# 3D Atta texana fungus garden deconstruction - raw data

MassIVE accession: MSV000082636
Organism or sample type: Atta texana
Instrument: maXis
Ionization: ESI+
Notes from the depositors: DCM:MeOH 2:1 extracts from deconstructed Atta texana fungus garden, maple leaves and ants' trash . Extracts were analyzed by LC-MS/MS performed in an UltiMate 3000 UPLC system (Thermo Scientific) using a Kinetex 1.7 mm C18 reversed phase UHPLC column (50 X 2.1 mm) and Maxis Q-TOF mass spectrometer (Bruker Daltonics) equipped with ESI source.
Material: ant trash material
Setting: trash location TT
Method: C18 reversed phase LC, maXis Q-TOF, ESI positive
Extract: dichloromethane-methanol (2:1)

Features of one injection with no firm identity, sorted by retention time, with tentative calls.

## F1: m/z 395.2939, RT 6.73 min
strong (>30%): 157.1015 [C12H13+] 195.1166 [C15H15+] 197.1314 [C15H17+ (C12H22O2 lost)] 209.1319 [C16H17+ (C11H22O2 lost)] 223.1476 [C17H19+ (C10H20O2 lost)] 363.2685 [C26H35O+ (CH4O lost)] 377.3206
medium (5-30%): 145.1003 [C11H13+] 159.1153 171.1180 181.1001 [C14H13+] 183.1193 211.1489 [C16H19+ (C11H20O2 lost)] 225.1660 237.1614 250.1721 [C19H22+•] 251.1797 [C19H23+ (C8H16O2 lost)] 364.2782
Identity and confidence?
Ion formula probably C27H39O2+.

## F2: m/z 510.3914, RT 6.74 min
strong (>30%): 104.1075 [C5H14NO+] 184.0730 [C5H15NO4P+]
medium (5-30%): 109.0999 124.9997 [C2H6O4P+] 143.0098 [C2H8O5P+] 163.1493 185.0764 229.1620 233.1549 245.1502 246.1561 247.1685 [C16H23O2+] 435.3250 467.3149 471.3565 507.3036 508.3311 510.3876 [C26H57NO6P+ (precursor)]
What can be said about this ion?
Tentatively the lipid LPC O-18:0 (C26H56NO6P, [M+H]+).

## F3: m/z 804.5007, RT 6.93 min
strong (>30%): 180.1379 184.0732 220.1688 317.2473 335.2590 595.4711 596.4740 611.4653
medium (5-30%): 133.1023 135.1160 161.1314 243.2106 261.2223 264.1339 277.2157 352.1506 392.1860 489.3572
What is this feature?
Fragments with one fitting formula: 135.1160 C10H15+. Formula: undetermined. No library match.
